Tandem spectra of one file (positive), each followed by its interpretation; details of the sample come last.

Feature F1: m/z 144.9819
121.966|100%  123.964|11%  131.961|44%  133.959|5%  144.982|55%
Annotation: Likely inorganic or metal-containing ion. RT = 861 s

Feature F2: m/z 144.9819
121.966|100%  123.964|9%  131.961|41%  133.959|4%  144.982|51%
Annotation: Likely inorganic or metal-containing ion. RT = 862 s

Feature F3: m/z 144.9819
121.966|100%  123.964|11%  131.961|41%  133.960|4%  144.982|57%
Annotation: Likely inorganic or metal-containing ion. RT = 862 s

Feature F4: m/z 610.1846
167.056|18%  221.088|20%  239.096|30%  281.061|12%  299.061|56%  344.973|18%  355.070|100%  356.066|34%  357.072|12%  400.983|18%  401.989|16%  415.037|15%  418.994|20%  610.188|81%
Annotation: Likely siloxane background ion. A better scan would help confirm this. RT = 863 s

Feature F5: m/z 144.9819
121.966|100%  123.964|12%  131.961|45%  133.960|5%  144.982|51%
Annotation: Likely inorganic or metal-containing ion. RT = 863 s

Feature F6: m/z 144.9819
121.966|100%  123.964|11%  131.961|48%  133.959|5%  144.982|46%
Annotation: Likely inorganic or metal-containing ion. RT = 864 s

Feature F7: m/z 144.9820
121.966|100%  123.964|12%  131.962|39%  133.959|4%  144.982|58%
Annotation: Likely inorganic or metal-containing ion. RT = 865 s

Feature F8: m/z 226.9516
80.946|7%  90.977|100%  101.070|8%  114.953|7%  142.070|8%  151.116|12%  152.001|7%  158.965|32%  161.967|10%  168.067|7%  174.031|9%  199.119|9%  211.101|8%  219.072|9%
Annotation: Likely inorganic or metal-containing ion. RT = 866 s

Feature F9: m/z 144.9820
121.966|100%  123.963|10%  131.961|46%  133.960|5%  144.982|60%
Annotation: Likely inorganic or metal-containing ion. RT = 867 s

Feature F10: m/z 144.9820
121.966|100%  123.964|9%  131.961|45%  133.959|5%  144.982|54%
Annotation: Likely inorganic or metal-containing ion. RT = 868 s

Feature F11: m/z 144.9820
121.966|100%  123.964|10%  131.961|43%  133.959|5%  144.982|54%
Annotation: Likely inorganic or metal-containing ion. RT = 869 s

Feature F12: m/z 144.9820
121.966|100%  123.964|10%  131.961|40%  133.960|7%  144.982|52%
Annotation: Likely inorganic or metal-containing ion. RT = 869 s

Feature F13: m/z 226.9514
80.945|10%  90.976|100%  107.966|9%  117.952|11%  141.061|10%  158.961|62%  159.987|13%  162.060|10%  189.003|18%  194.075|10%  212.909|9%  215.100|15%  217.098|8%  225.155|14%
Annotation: Reads as salt cluster ion (C3HO4F3Na3+). A better scan would help confirm this. RT = 870 s

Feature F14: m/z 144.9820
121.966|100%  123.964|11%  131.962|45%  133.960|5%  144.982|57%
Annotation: Likely inorganic or metal-containing ion. RT = 870 s

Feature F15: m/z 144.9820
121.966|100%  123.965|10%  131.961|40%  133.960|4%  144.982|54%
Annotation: Likely inorganic or metal-containing ion. RT = 871 s

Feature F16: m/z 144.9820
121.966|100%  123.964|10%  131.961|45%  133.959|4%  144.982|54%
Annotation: Likely inorganic or metal-containing ion. RT = 872 s

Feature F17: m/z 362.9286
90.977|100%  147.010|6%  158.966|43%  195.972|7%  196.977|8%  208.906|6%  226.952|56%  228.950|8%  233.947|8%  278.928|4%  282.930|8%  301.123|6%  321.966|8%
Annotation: Likely inorganic or metal-containing ion. RT = 874 s

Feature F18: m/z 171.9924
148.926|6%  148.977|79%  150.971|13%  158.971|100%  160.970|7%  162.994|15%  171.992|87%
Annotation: Likely inorganic or metal-containing ion. RT = 875 s

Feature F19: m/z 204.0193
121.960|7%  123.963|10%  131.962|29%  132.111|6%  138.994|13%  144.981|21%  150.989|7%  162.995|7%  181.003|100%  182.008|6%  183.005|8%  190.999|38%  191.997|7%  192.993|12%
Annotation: Reads as iron adduct ion (FeC5H12N2O3+). RT = 875 s

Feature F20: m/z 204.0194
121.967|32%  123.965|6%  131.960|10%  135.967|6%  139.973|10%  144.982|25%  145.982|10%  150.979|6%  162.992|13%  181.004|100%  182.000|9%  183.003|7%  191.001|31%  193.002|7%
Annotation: Reads as iron adduct ion (FeC5H12N2O3+). RT = 877 s

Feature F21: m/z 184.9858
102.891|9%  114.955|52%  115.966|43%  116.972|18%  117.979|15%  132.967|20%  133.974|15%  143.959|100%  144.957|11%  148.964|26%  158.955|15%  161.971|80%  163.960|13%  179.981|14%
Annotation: Likely inorganic or metal-containing ion. RT = 878 s

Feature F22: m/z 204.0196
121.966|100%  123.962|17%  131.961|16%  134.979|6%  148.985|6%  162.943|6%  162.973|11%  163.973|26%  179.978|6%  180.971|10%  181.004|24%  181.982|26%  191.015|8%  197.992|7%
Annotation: Likely inorganic or metal-containing ion. A better scan would help confirm this. RT = 879 s

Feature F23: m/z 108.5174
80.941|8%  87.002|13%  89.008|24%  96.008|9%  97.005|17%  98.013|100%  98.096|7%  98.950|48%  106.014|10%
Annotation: No annotation. RT = 879 s

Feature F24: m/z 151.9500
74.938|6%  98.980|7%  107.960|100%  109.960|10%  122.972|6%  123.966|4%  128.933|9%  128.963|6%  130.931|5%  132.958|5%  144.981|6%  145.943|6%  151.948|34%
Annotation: Likely inorganic or metal-containing ion. RT = 880 s

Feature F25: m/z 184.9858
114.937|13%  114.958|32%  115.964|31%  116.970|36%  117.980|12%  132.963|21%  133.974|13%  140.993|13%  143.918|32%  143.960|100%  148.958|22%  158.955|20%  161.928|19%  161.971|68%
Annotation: Likely inorganic or metal-containing ion. A better scan would help confirm this. RT = 881 s

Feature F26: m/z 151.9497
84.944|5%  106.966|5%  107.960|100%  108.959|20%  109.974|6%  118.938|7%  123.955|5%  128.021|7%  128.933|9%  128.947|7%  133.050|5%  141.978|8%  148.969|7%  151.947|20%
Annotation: Likely inorganic or metal-containing ion. RT = 882 s

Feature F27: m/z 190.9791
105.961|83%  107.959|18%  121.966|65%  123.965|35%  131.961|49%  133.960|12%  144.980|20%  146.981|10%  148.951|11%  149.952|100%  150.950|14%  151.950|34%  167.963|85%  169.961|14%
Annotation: Likely inorganic or metal-containing ion. RT = 883 s

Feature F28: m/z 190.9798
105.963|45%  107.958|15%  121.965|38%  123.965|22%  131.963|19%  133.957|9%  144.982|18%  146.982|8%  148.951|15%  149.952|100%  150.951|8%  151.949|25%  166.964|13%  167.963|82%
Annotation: Likely inorganic or metal-containing ion. RT = 884 s

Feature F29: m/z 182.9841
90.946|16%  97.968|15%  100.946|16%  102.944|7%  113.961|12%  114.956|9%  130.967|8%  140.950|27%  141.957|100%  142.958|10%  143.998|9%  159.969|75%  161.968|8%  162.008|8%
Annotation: Likely inorganic or metal-containing ion. A better scan would help confirm this. RT = 884 s

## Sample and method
Organism or sample type: Citrus sinensis
Mass spectrometer: maXis 4G
Extract: ethanol
Strain: Valencia orange
Material: leaf
Data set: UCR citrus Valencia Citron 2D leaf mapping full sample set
